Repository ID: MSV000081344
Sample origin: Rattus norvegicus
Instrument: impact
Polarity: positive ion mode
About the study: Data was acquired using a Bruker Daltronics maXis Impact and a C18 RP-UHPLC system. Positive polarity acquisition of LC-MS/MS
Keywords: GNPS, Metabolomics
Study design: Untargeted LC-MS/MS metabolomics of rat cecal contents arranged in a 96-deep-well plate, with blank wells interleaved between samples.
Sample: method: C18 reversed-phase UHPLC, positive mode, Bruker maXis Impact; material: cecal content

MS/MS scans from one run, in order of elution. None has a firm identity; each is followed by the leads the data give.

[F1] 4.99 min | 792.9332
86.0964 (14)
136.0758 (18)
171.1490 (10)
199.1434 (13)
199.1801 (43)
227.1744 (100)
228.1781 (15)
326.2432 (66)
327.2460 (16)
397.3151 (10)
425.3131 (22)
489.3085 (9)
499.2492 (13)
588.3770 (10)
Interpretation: Low-mass fragments fit 171.1490 C9H19N2O+, 136.0758 C8H10NO+, 86.0964 C5H12N+. Commonly read as 136.0758 (tyrosine immonium), though other structures fit.

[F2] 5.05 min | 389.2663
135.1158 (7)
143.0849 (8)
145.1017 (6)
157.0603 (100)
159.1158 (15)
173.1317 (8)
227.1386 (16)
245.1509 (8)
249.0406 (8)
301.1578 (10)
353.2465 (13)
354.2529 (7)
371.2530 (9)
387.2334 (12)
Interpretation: The ion is C24H37O4+. A better scan would help confirm this. Some main peaks are unassigned, so the spectrum may be mixed.

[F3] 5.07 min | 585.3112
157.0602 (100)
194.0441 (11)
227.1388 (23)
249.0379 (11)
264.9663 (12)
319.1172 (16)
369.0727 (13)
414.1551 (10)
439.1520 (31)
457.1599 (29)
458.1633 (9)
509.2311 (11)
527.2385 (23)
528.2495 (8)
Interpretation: Low-mass fragments fit 157.0602 C6H9N2O3+.

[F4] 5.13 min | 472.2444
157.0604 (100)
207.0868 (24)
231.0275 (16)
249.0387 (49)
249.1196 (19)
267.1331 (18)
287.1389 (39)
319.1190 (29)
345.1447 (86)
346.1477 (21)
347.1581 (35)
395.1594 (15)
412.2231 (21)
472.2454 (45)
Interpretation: Likely formula C25H33N3O6 ([M+H]+, ion C25H34N3O6+). A better scan would help confirm this.
Peak formulas, by exact mass: m/z 472.2454 C25H34N3O6+ precursor | m/z 395.1594 C22H23N2O5+ | m/z 347.1581 C18H23N2O5+ | m/z 345.1447 C18H21N2O5+ | m/z 287.1389 C16H19N2O3+ | m/z 267.1331 C13H19N2O4+ | m/z 249.0387 C12H9O6+ | m/z 231.0275 C12H7O5+ | m/z 157.0604 C6H9N2O3+

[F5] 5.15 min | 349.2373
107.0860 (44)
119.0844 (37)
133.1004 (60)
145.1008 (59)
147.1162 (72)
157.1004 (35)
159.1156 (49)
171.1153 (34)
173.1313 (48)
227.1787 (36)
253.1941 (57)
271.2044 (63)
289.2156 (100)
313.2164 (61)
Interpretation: Likely CC(=O)C1(O)CCC2C3CCC4CC(O)CCC4(C)C3C(=O)CC21C (C21H32O4, [M+H]+).
Peak formulas, by exact mass: m/z 313.2164 C21H29O2+ | m/z 289.2156 C19H29O2+ | m/z 271.2044 C19H27O+ | m/z 253.1941 C19H25+ | m/z 227.1787 C17H23+ | m/z 173.1313 C13H17+ | m/z 171.1153 C13H15+ | m/z 159.1156 C12H15+ | m/z 157.1004 C12H13+ | m/z 147.1162 C11H15+ | m/z 145.1008 C11H13+ | m/z 133.1004 C10H13+ | m/z 119.0844 C9H11+ | m/z 107.0860 C8H11+
Ranked candidates for C21H32O4 [M+H]+: 0.70 CC(=O)C1(O)CCC2C3CCC4CC(O)CCC4(C)C3C(=O)CC21C | 0.05 CC(=O)C1(O)CCC2C3CC(=O)C4CC(O)CCC4(C)C3CCC21C | 0.03 CC12CCC(=O)CC1CCC1C2CCC2(C)C1CCC2(O)CC(=O)O | 0.22 something else

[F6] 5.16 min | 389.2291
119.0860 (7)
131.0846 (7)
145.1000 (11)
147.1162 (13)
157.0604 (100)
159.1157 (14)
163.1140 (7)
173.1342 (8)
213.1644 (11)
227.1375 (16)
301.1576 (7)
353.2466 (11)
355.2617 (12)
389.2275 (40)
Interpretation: Ion formula probably C21H34NaO5+. A better scan would help confirm this. Some main peaks are unassigned, so the spectrum may be mixed.

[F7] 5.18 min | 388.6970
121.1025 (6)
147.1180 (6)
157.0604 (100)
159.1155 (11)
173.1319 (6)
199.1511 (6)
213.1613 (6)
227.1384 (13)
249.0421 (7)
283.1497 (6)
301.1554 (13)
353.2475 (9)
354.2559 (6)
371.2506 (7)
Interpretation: Low-mass fragments fit 173.1319 C13H17+, 159.1155 C12H15+, 157.0604 C6H9N2O3+.

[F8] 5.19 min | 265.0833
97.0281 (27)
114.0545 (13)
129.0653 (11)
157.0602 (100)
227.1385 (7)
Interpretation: The ion is C15H14NaO3+. This ion alone may not settle the call. Some main peaks are unassigned, so the spectrum may be mixed.

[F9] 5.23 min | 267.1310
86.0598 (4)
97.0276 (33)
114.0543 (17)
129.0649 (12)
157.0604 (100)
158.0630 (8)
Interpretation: [M+Na]+ of C11H20N2O4; best candidate, uncertain: 2-(carbamoylcarbamoyl)-2-ethyl-3-methylhexanoic acid, CCCC(C)C(CC)(C(=O)O)C(=O)NC(N)=O. This ion alone may not settle the call.
Peak formulas, by exact mass: m/z 157.0604 C6H9N2O3+ | m/z 129.0649 C5H9N2O2+ | m/z 114.0543 C5H8NO2+ | m/z 97.0276 C5H5O2+ | m/z 86.0598 C4H8NO+

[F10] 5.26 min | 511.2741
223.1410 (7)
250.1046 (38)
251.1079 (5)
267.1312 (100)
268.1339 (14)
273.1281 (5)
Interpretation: Ion formula probably C22H40N4NaO8+.
Peak formulas, by exact mass: m/z 273.1281 C8H21N2O8+ | m/z 267.1312 C11H20N2NaO4+ | m/z 250.1046 C11H17NNaO4+ | m/z 223.1410 C10H20N2NaO2+

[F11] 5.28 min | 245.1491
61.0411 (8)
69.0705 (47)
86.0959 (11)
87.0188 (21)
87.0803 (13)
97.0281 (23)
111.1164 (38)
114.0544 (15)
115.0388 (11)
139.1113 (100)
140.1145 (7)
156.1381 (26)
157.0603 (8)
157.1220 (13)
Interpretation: [M+H]+ of C11H20N2O4; best candidate, uncertain: 2-(carbamoylcarbamoyl)-2-ethyl-3-methylhexanoic acid, CCCC(C)C(CC)(C(=O)O)C(=O)NC(N)=O.
Peak formulas, by exact mass: m/z 157.1220 C9H17O2+ | m/z 157.0603 C6H9N2O3+ | m/z 156.1381 C9H18NO+ | m/z 139.1113 C9H15O+ | m/z 115.0388 C5H7O3+ | m/z 114.0544 C5H8NO2+ | m/z 111.1164 C8H15+ | m/z 97.0281 C5H5O2+ | m/z 87.0803 C5H11O+ | m/z 87.0188 C2H3N2O2+ | m/z 86.0959 C5H12N+ | m/z 69.0705 C5H9+
Ranked candidates for C11H20N2O4 [M+H]+: 0.63 2-(carbamoylcarbamoyl)-2-ethyl-3-methylhexanoic acid, CCCC(C)C(CC)(C(=O)O)C(=O)NC(N)=O | 0.37 something else

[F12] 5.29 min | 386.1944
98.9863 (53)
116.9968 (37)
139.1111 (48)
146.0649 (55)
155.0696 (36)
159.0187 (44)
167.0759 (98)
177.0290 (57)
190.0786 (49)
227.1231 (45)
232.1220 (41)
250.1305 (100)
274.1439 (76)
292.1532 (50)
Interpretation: No confident match or formula.

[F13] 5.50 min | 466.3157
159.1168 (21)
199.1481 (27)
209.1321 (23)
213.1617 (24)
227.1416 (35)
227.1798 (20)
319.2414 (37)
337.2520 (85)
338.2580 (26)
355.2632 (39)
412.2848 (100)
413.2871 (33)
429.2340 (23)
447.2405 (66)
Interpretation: Likely glycocholic acid, CC(CCC(=O)NCC(=O)O)C1CCC2C3C(O)CC4CC(O)CCC4(C)C3CC(O)C12C (C26H43NO6, [M+H]+). Likely class: Steroids and steroid derivatives.
Peak formulas, by exact mass: m/z 412.2848 C26H38NO3+ | m/z 355.2632 C24H35O2+ | m/z 337.2520 C24H33O+ | m/z 319.2414 C24H31+ | m/z 227.1416 C16H19O+ | m/z 209.1321 C16H17+ | m/z 199.1481 C15H19+ | m/z 159.1168 C12H15+
Ranked candidates for C26H43NO6 [M+H]+: 0.85 glycocholic acid, CC(CCC(=O)NCC(=O)O)C1CCC2C3C(O)CC4CC(O)CCC4(C)C3CC(O)C12C | 0.15 something else

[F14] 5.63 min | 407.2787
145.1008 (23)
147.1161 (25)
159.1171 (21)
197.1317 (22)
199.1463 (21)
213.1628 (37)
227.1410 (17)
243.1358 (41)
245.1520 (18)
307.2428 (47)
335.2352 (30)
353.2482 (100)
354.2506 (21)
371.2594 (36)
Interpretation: The ion is C24H39O5+. A better scan would help confirm this.

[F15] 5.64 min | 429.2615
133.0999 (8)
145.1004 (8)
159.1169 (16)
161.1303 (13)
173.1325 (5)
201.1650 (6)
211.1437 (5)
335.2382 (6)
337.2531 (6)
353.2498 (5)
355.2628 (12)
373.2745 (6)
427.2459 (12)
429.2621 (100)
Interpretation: Ion formula probably C24H38NaO5+. A better scan would help confirm this.
Peak formulas, by exact mass: m/z 429.2621 C24H38NaO5+ precursor | m/z 355.2628 C24H35O2+ | m/z 337.2531 C24H33O+ | m/z 173.1325 C13H17+ | m/z 159.1169 C12H15+ | m/z 145.1004 C11H13+ | m/z 133.0999 C10H13+

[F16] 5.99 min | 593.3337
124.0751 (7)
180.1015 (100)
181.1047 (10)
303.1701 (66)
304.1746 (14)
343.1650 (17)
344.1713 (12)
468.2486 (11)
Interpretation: [M+H]+ of C33H44N4O6; best candidate, uncertain: Urobilinogen, CCC1=C(C)C(Cc2[nH]c(Cc3[nH]c(CC4NC(=O)C(C)=C4CC)c(C)c3CCC(=O)O)c(CCC(=O)O)c2C)NC1=O.
Peak formulas, by exact mass: m/z 468.2486 C26H34N3O5+ | m/z 344.1713 C19H24N2O4+• | m/z 343.1650 C19H23N2O4+ | m/z 303.1701 C17H23N2O3+ | m/z 180.1015 C10H14NO2+ | m/z 124.0751 C7H10NO+
Ranked candidates for C33H44N4O6 [M+H]+: 0.65 Urobilinogen, CCC1=C(C)C(Cc2[nH]c(Cc3[nH]c(CC4NC(=O)C(C)=C4CC)c(C)c3CCC(=O)O)c(CCC(=O)O)c2C)NC1=O | 0.06 CCC1=C(C)C(Cc2[nH]c(Cc3[nH]c(CC4NC(=O)C(CC)=C4C)c(C)c3CCC(=O)O)c(CCC(=O)O)c2C)NC1=O | 0.29 something else

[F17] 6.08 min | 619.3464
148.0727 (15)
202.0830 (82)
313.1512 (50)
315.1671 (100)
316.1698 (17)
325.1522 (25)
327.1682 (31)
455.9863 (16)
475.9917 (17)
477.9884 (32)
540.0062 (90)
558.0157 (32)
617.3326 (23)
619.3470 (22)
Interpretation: [M+Na]+ of C33H48N4O6; best candidate, uncertain: Stercobilinogen, CCC1C(=O)NC(Cc2[nH]c(Cc3[nH]c(CC4NC(=O)C(C)C4CC)c(C)c3CCC(=O)O)c(CCC(=O)O)c2C)C1C.
Peak formulas, by exact mass: m/z 619.3470 C33H48N4NaO6+ precursor | m/z 315.1671 C16H24N2NaO3+ | m/z 313.1512 C16H22N2NaO3+ | m/z 202.0830 C10H13NNaO2+ | m/z 148.0727 C7H11NNaO+
Ranked candidates for C33H48N4O6 [M+Na]+: 0.70 Stercobilinogen, CCC1C(=O)NC(Cc2[nH]c(Cc3[nH]c(CC4NC(=O)C(C)C4CC)c(C)c3CCC(=O)O)c(CCC(=O)O)c2C)C1C | 0.30 something else

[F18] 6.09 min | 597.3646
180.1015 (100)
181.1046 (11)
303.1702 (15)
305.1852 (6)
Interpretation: Likely Stercobilinogen, CCC1C(=O)NC(Cc2[nH]c(Cc3[nH]c(CC4NC(=O)C(C)C4CC)c(C)c3CCC(=O)O)c(CCC(=O)O)c2C)C1C (C33H48N4O6, [M+H]+).
Peak formulas, by exact mass: m/z 305.1852 C17H25N2O3+ | m/z 303.1702 C17H23N2O3+ | m/z 180.1015 C10H14NO2+
Ranked candidates for C33H48N4O6 [M+H]+: 0.70 Stercobilinogen, CCC1C(=O)NC(Cc2[nH]c(Cc3[nH]c(CC4NC(=O)C(C)C4CC)c(C)c3CCC(=O)O)c(CCC(=O)O)c2C)C1C | 0.30 something else

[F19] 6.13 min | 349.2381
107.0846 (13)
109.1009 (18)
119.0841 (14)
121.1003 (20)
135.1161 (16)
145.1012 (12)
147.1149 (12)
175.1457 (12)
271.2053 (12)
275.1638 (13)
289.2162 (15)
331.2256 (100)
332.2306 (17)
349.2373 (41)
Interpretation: The ion is C21H33O4+. A better scan would help confirm this.
Peak formulas, by exact mass: m/z 349.2373 C21H33O4+ precursor | m/z 331.2256 C21H31O3+ | m/z 289.2162 C19H29O2+ | m/z 275.1638 C17H23O3+ | m/z 271.2053 C19H27O+ | m/z 145.1012 C11H13+ | m/z 135.1161 C10H15+ | m/z 121.1003 C9H13+ | m/z 119.0841 C9H11+ | m/z 109.1009 C8H13+ | m/z 107.0846 C8H11+
Ranked candidates for C21H32O4 [M+H]+: 0.38 CC(=O)C1(O)CCC2C3CCC4CC(O)CCC4(C)C3C(=O)CC21C | 0.62 something else

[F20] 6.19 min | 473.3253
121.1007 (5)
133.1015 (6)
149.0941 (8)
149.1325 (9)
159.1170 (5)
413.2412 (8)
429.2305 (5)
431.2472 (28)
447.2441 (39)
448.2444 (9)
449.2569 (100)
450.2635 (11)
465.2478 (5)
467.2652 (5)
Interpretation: The ion is C29H45O5+. A better scan would help confirm this. Some main peaks are unassigned, so the spectrum may be mixed.

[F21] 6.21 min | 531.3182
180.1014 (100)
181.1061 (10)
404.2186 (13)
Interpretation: Formula candidates: C26H48N2O7P+ (86% of fragment height).

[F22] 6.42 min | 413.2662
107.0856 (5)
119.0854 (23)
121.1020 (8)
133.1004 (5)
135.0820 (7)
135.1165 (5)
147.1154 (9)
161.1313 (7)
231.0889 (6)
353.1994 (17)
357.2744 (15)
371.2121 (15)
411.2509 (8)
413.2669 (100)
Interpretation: Likely formula C24H38O4 ([M+Na]+, ion C24H38NaO4+).

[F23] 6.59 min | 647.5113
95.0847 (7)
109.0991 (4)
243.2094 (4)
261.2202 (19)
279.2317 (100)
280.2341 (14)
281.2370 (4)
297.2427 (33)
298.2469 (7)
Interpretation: Ion formula probably C36H71O9+.
Peak formulas, by exact mass: m/z 297.2427 C18H33O3+ | m/z 279.2317 C18H31O2+ | m/z 261.2202 C18H29O+ | m/z 243.2094 C18H27+ | m/z 95.0847 C7H11+

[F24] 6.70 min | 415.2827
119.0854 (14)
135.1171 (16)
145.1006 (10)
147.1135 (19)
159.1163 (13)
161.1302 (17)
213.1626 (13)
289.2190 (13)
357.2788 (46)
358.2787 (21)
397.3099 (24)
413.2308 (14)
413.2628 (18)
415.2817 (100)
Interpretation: Likely formula C24H40O4 ([M+Na]+, ion C24H40NaO4+). Likely class: Steroids and steroid derivatives.
Peak formulas, by exact mass: m/z 415.2817 C24H40NaO4+ precursor | m/z 357.2788 C24H37O2+ | m/z 213.1626 C16H21+ | m/z 159.1163 C12H15+ | m/z 145.1006 C11H13+ | m/z 135.1171 C10H15+ | m/z 119.0854 C9H11+
Ranked candidates for C24H40O4 [M+Na]+: 0.19 Deoxycholic acid, CC(CCC(=O)O)C1CCC2C3CCC4CC(O)CCC4(C)C3CC(O)C12C | 0.06 CC(CCC(=O)O)C1CCC2C1C(C)CC1C2C(O)CC2CC(O)CCC21C | 0.06 CC(CCC(=O)O)C1CCC2C3CCC4CC(O)CCC4(C)C3C(O)CC12C | 0.05 11beta,12beta-Dihydroxy-5beta-cholan-24-oic Acid, CC(CCC(=O)O)C1CCC2C3CCC4CCCCC4(C)C3C(O)C(O)C12C | 0.05 Avideoxycholic acid, CC(CCC(=O)O)C1C(O)CC2C3CCC4CC(O)CCC4(C)C3CCC21C | 0.59 something else

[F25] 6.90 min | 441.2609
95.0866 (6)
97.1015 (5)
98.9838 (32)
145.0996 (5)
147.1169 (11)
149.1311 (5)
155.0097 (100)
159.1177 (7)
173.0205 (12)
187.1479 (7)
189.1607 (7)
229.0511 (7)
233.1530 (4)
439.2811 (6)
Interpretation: A weak lead: LPG O-14:1, C20H41O8P, [M+H]+.
Peak formulas, by exact mass: m/z 233.1530 C15H21O2+ | m/z 187.1479 C14H19+ | m/z 173.0205 C3H10O6P+ | m/z 155.0097 C3H8O5P+ | m/z 149.1311 C11H17+ | m/z 147.1169 C11H15+ | m/z 98.9838 H4O4P+ | m/z 97.1015 C7H13+

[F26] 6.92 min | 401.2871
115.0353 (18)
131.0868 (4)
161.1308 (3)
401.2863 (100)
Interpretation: Likely formula C20H42O6 ([M+Na]+, ion C20H42NaO6+). A better scan would help confirm this.
Peak formulas, by exact mass: m/z 401.2863 C20H42NaO6+ precursor | m/z 115.0353 C3H8NaO3+

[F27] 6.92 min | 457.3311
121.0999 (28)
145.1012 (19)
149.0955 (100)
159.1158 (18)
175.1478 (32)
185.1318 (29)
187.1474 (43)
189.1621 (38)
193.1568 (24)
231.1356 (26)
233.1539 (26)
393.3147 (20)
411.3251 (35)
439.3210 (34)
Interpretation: Likely formula C29H44O4 ([M+H]+, ion C29H45O4+).
Peak formulas, by exact mass: m/z 439.3210 C29H43O3+ | m/z 411.3251 C28H43O2+ | m/z 393.3147 C28H41O+ | m/z 233.1539 C15H21O2+ | m/z 187.1474 C14H19+ | m/z 185.1318 C14H17+ | m/z 175.1478 C13H19+ | m/z 159.1158 C12H15+ | m/z 149.0955 C10H13O+ | m/z 145.1012 C11H13+ | m/z 121.0999 C9H13+
Ranked candidates for C29H44O4 [M+H]+: 0.11 30-Norhederagenin, C=C1CCC2(C(=O)O)CCC3(C)C(=CCC4C5(C)CCC(O)C(C)(CO)C5CCC43C)C2C1 | 0.04 CC(C)=CCCC1=C2C(CC3(C)C2CC(O)C2C4(C)CCC(O)C(C)C4CCC23C)OC1=O | 0.85 something else

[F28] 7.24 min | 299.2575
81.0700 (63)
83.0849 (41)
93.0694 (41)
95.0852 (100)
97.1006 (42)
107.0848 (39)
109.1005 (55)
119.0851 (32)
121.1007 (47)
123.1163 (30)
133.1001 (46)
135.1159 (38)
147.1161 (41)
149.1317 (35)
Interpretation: A weak lead: FA 18:1;O, C18H34O3, [M+H]+.
Peak formulas, by exact mass: m/z 149.1317 C11H17+ | m/z 147.1161 C11H15+ | m/z 135.1159 C10H15+ | m/z 133.1001 C10H13+ | m/z 123.1163 C9H15+ | m/z 121.1007 C9H13+ | m/z 119.0851 C9H11+ | m/z 109.1005 C8H13+ | m/z 107.0848 C8H11+ | m/z 97.1006 C7H13+ | m/z 95.0852 C7H11+ | m/z 93.0694 C7H9+ | m/z 83.0849 C6H11+ | m/z 81.0700 C6H9+

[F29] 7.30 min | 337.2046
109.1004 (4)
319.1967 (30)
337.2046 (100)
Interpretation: Ion formula probably C19H30ClN2O+. A better scan would help confirm this.
